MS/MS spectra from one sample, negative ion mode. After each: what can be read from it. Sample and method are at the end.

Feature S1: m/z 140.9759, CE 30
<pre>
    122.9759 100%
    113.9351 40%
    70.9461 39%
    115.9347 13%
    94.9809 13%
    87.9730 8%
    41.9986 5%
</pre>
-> Likely inorganic or metal-containing ion. Retention time: 1.6 min.

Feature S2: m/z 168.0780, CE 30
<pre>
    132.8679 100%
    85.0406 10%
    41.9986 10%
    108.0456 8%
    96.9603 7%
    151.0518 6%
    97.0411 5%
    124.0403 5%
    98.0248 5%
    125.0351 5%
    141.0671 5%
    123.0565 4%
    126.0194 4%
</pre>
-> C7H10N3O2-; most likely C7H11N3O2 as [M-H]-. No structure assigned. Much of the strong signal is not assigned to this ion. Retention time: 1.6 min.

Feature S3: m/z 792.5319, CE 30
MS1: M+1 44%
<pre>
    253.2174 100% C16H29O2-
    281.2487 77% C18H33O2-
    279.2332 13% C18H31O2-
    254.2207 9%
    282.2521 8%
    742.5390 5%
    255.2330 5% C16H31O2-
    202.0788 5%
    168.0432 5%
    506.3257 4%
</pre>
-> Probably PC 34:2, C42H80NO8P, as [M+Cl]-. Retention time: 1.6 min.

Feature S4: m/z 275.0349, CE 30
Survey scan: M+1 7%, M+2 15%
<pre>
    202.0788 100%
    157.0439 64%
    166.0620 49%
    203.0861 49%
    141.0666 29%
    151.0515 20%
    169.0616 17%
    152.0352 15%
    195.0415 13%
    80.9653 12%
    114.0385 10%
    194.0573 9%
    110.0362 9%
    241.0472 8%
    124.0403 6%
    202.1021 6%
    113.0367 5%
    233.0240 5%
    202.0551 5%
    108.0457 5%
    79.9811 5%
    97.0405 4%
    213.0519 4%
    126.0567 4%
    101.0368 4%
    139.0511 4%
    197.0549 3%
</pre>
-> Low-mass fragments fit 169.0616 C7H9N2O3-, 141.0666 C6H9N2O2-, 124.0403 C6H6NO2-, 110.0362 C4H4N3O-. Retention time: 1.7 min.

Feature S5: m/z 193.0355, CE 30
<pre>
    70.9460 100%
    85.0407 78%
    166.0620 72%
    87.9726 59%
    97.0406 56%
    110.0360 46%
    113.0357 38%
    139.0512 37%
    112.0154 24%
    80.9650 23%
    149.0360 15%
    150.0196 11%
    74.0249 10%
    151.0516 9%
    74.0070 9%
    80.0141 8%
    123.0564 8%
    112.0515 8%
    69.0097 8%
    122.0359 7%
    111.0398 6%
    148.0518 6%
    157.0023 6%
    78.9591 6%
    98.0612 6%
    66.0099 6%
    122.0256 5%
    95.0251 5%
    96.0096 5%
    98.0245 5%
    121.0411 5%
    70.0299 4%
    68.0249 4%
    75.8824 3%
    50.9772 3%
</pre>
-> Low-mass fragments fit 122.0359 C5H4N3O-, 113.0357 C4H5N2O2-, 112.0515 C4H6N3O-, 110.0360 C4H4N3O-, 97.0406 C4H5N2O-, 95.0251 C4H3N2O-, 85.0407 C3H5N2O-, 80.0141 C4H2NO-, 74.0249 C2H4NO2-, 69.0097 C2HN2O-. Retention time: 1.7 min.

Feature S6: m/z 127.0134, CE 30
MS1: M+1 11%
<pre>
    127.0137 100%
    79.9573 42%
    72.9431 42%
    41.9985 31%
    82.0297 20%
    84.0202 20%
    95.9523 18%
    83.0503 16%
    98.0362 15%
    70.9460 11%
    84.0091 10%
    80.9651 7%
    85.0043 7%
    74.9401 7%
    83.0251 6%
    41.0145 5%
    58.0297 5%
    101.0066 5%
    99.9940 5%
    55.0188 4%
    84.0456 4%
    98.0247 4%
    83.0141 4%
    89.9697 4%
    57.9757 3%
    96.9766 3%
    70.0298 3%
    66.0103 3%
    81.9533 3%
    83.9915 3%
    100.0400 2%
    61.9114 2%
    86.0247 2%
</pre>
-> Low-mass fragments fit 84.0091 C3H2NO2-, 83.0251 C3H3N2O-, 83.0141 C4H3O2-, 58.0297 C2H4NO-, 55.0188 C3H3O-. Retention time: 1.7 min.

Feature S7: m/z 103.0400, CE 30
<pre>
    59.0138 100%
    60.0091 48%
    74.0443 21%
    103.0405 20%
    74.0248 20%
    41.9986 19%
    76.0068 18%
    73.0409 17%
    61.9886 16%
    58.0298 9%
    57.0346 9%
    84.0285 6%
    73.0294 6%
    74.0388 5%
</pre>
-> Composition C4H7O3-; not identified further. Much of the strong signal is not assigned to this ion. Retention time: 1.7 min.

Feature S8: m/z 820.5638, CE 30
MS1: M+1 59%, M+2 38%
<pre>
    281.2487 100% C18H33O2-
    279.2332 12% C18H31O2-
    282.2520 12%
    202.0788 6%
    506.3249 4%
    280.2362 4%
    203.0864 3%
</pre>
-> Ion formula probably C44H84ClNO8P-. Retention time: 1.7 min.

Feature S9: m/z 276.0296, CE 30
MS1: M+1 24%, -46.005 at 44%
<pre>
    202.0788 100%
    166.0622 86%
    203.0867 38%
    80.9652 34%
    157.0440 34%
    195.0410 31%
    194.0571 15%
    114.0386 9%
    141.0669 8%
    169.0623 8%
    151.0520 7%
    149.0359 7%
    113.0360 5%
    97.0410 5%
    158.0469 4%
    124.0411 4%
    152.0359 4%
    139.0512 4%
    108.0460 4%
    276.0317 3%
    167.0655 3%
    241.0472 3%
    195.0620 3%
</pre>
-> Low-mass fragments fit 169.0623 C7H9N2O3-, 141.0669 C6H9N2O2-. Retention time: 1.7 min.

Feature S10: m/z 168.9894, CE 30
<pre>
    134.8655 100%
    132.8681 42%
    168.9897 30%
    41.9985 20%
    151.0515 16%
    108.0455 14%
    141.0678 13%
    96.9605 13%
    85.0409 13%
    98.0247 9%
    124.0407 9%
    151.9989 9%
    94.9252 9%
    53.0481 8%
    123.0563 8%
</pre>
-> No annotation. Retention time: 1.7 min.

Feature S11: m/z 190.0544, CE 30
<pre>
    110.0359 100%
    98.0611 71% C5H8NO-
    148.0432 46% C5H10NO2S-
    46.9961 36% CH3S-
    142.0507 31% C6H8NO3-
    190.0553 14% precursor
    111.0201 14%
    124.0074 13% C2H6NO3S-
    47.9915 9%
    84.0455 8% C4H6NO-
    65.9986 8% C3NO-
    59.0139 8% C2H3O2- acetate or sugar cross-ring ion
    154.8744 6%
    149.0354 5%
    80.9655 5% HO3S-
    163.0145 5%
    146.0244 5%
    62.9472 4%
</pre>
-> Likely N-acetyl-dl-methionine, CSCCC(NC(C)=O)C(=O)O (C7H13NO3S, [M-H]-). Class: Carboxylic acids and derivatives. Retention time: 1.7 min.
Ranked candidates for C7H13NO3S [M-H]-: 0.86 N-acetyl-dl-methionine, CSCCC(NC(C)=O)C(=O)O | 0.14 not listed

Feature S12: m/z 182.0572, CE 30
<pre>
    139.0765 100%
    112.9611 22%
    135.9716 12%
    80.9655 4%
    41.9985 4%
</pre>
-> Ion formula probably C7H8N3O3-. This ion alone may not settle the call. Much of the strong signal is not assigned to this ion. Retention time: 1.7 min.

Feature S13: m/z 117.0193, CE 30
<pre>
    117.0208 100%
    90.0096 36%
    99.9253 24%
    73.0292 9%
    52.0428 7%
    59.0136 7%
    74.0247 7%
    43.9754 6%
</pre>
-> Composition C4H5O4-; not identified further. Retention time: 1.7 min.

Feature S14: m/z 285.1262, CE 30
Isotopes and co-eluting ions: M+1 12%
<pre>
    78.9590 100% O3P-
    202.0788 28%
    203.0860 15%
    285.1246 5% precursor
    80.0506 4%
</pre>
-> Ion formula probably C14H22O4P-. Class: Organic phosphoric acids and derivatives. Retention time: 1.7 min.
Ranked candidates for C14H23O4P [M-H]-: 0.15 (2,4-ditert-butylphenyl) dihydrogen phosphate, CC(C)(C)c1ccc(OP(=O)(O)O)c(C(C)(C)C)c1 | 0.04 (4-octylphenyl) dihydrogen phosphate, CCCCCCCCc1ccc(OP(=O)(O)O)cc1 | 0.81 not listed

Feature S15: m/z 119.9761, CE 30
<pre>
    119.9761 100% precursor
    93.0206 32%
    79.9573 28%
    61.9883 15%
    66.0097 6%
    89.9656 3% CNO2S-
    41.0145 2%
    41.9985 1%
    73.0297 1%
    76.9699 1%
    65.0146 1%
</pre>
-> Composition C2H2NO3S-; not identified further. Retention time: 1.7 min.

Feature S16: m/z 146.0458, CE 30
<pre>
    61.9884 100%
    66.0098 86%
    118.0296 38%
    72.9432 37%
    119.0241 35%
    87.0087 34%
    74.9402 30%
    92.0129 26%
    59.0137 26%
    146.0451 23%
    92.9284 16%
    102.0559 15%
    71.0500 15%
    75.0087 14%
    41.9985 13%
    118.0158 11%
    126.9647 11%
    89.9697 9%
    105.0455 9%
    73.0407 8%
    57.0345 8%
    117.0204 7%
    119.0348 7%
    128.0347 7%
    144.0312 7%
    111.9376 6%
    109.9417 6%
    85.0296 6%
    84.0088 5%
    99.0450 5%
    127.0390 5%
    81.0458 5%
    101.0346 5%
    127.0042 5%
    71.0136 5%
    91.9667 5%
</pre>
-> Composition C5H8NO4-; not identified further. Retention time: 1.7 min.

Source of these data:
Instrument: Thermo Orbitrap Exploris 120
Preparation in this study: Cells scraped in cold 80% methanol, sonicated, dried under nitrogen, reconstituted; HILIC (BEH Amide) negative-mode Orbitrap Exploris 120, m/z 70-1050, MS2 HCD; pooled QC injected every 10 runs.
Run type: pooled QC
Run details: material: Tumor cells; chromatography: HILIC; ACQUITY UPLC BEH Amide (150 x 2.1 mm, 1.7 μm)
Dataset: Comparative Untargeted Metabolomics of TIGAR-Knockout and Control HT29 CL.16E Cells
